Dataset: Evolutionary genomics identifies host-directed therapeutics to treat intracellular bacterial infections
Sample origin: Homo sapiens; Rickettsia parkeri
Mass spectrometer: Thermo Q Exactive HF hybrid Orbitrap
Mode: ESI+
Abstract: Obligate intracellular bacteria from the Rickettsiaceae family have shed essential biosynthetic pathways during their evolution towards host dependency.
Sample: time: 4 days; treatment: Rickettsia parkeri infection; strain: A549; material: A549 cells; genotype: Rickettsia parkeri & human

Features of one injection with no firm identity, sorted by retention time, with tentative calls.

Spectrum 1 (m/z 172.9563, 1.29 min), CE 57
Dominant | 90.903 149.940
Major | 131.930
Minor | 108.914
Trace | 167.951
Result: Reads as inorganic or metal-containing ion.

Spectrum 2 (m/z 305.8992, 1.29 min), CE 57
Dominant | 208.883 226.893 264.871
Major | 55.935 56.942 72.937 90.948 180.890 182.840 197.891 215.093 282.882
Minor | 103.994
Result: Reads as inorganic or metal-containing ion.

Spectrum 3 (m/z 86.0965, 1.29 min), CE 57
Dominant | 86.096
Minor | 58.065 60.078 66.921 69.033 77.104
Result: Likely formula C5H11N ([M+H]+, ion C5H12N+).

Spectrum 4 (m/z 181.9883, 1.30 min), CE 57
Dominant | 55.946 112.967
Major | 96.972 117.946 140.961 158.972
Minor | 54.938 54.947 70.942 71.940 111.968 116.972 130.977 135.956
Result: Reads as inorganic or metal-containing ion.

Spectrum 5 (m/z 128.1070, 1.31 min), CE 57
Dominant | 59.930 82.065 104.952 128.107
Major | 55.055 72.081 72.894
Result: The ion is C7H14NO+.

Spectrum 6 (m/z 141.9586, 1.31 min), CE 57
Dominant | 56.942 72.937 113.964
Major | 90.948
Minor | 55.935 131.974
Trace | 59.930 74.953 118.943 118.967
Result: Reads as inorganic or metal-containing ion.

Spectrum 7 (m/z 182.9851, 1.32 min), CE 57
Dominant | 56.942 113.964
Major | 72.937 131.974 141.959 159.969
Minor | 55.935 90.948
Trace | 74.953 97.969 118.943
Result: Reads as inorganic or metal-containing ion.

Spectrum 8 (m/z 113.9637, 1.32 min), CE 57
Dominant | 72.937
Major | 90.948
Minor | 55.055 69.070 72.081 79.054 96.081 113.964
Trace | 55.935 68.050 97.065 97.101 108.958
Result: Probably not a sample metabolite as such: iron adduct ion, FeC2H4NO+.

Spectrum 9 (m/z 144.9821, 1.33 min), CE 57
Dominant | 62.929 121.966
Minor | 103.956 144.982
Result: Reads as inorganic or metal-containing ion.

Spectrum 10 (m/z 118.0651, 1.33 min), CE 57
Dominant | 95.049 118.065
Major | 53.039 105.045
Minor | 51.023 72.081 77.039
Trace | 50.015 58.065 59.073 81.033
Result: The ion is C8H8N+.

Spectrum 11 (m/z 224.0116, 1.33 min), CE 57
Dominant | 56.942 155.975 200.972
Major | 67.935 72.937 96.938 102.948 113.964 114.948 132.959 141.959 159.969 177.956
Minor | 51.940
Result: Reads as inorganic or metal-containing ion. The spectrum may be mixed.

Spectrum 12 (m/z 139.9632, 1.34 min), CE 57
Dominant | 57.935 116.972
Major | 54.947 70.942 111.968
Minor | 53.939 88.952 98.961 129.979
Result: Reads as inorganic or metal-containing ion. The spectrum may be mixed.

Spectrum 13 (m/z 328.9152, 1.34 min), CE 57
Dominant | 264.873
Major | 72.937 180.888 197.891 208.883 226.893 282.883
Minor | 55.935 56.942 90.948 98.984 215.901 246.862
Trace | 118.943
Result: Reads as inorganic or metal-containing ion.

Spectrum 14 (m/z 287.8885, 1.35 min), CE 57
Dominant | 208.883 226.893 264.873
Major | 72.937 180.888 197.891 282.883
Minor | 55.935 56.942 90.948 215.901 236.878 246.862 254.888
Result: Reads as inorganic or metal-containing ion.

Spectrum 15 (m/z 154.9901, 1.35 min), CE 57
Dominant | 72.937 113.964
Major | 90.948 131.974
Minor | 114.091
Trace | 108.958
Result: Reads as inorganic or metal-containing ion.

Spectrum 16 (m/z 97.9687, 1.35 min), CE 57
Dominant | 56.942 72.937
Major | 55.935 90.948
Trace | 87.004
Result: Reads as inorganic or metal-containing ion.

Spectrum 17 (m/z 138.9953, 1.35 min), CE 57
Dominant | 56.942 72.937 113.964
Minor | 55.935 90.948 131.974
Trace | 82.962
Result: Reads as inorganic or metal-containing ion.

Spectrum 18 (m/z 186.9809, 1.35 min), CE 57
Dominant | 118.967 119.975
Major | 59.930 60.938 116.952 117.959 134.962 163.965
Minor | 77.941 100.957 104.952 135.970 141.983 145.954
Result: Reads as inorganic or metal-containing ion.

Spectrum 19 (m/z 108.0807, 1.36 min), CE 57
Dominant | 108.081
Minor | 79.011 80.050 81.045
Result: Likely formula C7H9N ([M+H]+, ion C7H10N+).

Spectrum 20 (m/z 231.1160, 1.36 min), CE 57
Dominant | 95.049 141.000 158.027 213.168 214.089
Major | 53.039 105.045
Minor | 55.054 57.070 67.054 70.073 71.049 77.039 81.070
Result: Best ion formula, uncertain: C10H19N2O2S+.
Peak formulas, by exact mass: 214.089 C10H16NO2S+ loss of NH3; 158.027 C6H8NO2S+ loss of C4H11N; 105.045 C6H5N2+ loss of C4H14O2S; 95.049 C6H7O+ loss of C4H12N2OS; 81.070 C6H9+ loss of C4H10N2O2S; 77.039 C6H5+ loss of C4H14N2O2S; 71.049 C4H7O+ loss of C6H12N2OS; 67.054 C5H7+ loss of C5H12N2O2S; 57.070 C4H9+ loss of C6H10N2O2S; 55.054 C4H7+ loss of C6H12N2O2S; 53.039 C4H5+ loss of C6H14N2O2S

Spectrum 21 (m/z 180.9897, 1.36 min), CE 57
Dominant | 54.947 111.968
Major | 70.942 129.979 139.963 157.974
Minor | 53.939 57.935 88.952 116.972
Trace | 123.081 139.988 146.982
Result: Reads as inorganic or metal-containing ion.

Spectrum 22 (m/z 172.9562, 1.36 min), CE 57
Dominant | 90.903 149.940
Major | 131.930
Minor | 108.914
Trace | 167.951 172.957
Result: Reads as inorganic or metal-containing ion.

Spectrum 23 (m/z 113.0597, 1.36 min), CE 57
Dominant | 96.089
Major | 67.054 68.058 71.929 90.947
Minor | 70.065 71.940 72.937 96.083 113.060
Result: By mass alone: 67.054 C5H7+. No formula scored well. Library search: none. The spectrum may be mixed.

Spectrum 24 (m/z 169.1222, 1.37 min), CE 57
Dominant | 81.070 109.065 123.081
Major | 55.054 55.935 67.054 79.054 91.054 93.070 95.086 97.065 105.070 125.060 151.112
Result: Mass differences fit C2H6O to 123.081. By mass alone: 151.112 C10H15O+, 125.060 C7H9O2+, 123.081 C8H11O+, 109.065 C7H9O+, 97.065 C6H9O+, 95.086 C7H11+, 93.070 C7H9+, 81.070 C6H9+, 79.054 C6H7+, 67.054 C5H7+, 55.054 C4H7+. No formula scored well. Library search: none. The spectrum may be mixed.

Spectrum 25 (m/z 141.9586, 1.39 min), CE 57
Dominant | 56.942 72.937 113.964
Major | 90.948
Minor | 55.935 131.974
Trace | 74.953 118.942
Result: Reads as inorganic or metal-containing ion.

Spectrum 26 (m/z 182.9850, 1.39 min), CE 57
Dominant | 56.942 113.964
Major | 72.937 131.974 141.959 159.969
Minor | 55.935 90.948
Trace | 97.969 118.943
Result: Reads as inorganic or metal-containing ion.

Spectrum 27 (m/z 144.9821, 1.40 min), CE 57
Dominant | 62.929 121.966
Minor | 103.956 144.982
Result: Reads as inorganic or metal-containing ion.

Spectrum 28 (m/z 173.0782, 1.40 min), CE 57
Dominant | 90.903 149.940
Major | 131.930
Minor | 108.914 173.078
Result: Best ion formula, uncertain: C6H14NaO4+. Much of the strong signal is not assigned to this ion. The spectrum may be mixed.

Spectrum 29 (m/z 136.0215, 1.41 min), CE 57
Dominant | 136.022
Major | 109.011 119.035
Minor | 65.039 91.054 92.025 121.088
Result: Best ion formula, uncertain: C7H6NS+. The spectrum may be mixed.
